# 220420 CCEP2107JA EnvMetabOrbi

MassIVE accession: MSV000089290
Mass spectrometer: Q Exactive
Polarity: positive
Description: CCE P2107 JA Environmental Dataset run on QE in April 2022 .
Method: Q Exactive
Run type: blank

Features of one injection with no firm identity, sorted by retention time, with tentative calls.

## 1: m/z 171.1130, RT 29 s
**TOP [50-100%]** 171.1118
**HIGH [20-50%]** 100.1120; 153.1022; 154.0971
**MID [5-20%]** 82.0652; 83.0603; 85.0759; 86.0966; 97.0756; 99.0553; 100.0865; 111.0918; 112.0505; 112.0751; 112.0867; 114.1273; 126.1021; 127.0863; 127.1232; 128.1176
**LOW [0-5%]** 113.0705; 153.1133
Losses from the precursor: H2O to 153.1022, CO2 to 127.1232, C2H4O2 to 111.0918. Main product ions: 153.1022 C8H13N2O+, 111.0918 C6H11N2+, 100.1120 C6H14N+, 99.0553 C4H7N2O+, 86.0966 C5H12N+, 82.0652 C5H8N+. C8H15N2O2+; most likely C8H14N2O2 as [M+H]+. No structure assigned. Confidence 0.82.

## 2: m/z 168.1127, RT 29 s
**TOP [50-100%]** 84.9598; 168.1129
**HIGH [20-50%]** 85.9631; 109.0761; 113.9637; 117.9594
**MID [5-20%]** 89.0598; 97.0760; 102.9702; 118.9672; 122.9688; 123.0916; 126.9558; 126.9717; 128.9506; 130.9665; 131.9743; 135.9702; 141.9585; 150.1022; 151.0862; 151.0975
Losses from the precursor: NH3 to 151.0862, H2O to 150.1022, CH3NO to 123.0916. Low-mass fragments fit 123.0916 C7H11N2+, 109.0761 C6H9N2+, 97.0760 C5H9N2+, 89.0598 C4H9O2+.

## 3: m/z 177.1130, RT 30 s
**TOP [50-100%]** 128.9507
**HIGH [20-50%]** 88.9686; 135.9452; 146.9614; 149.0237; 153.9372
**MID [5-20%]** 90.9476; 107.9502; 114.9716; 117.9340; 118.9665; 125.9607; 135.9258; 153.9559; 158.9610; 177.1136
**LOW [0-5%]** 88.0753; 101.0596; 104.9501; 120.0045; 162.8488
Likely inorganic or metal-containing ion. Confidence 0.80.

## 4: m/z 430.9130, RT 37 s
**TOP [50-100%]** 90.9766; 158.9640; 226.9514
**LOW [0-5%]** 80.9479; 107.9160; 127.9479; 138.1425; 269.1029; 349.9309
Likely inorganic or metal-containing ion. Confidence 0.80.

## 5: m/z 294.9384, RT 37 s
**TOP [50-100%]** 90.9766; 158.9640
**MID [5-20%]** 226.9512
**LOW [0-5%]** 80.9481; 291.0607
Likely inorganic or metal-containing ion. Confidence 0.80.

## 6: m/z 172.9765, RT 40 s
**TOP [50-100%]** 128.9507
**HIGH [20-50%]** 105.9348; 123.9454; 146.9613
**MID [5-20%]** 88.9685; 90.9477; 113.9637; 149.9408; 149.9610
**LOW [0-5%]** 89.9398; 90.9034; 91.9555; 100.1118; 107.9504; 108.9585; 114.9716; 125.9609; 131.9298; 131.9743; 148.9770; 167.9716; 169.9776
Likely inorganic or metal-containing ion. Confidence 0.80.

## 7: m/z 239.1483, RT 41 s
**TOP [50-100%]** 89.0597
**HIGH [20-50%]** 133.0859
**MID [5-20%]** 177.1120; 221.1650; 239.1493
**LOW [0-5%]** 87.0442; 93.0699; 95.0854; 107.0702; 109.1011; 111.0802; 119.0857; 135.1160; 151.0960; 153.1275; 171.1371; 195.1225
Assigned ions: 133.0859 C6H13O3+, 89.0597 C4H9O2+. Tentatively pentaethylene glycol, OCCOCCOCCOCCOCCO (C10H22O6, [M+H]+). Confidence 0.52.
Candidates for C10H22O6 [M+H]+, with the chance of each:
- pentaethylene glycol, OCCOCCOCCOCCOCCO, p=52%
- not listed, p=48%

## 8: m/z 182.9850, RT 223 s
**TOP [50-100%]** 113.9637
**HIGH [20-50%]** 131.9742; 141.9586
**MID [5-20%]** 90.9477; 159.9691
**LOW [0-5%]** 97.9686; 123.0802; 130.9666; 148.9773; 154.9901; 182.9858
Likely inorganic or metal-containing ion. Confidence 0.80.
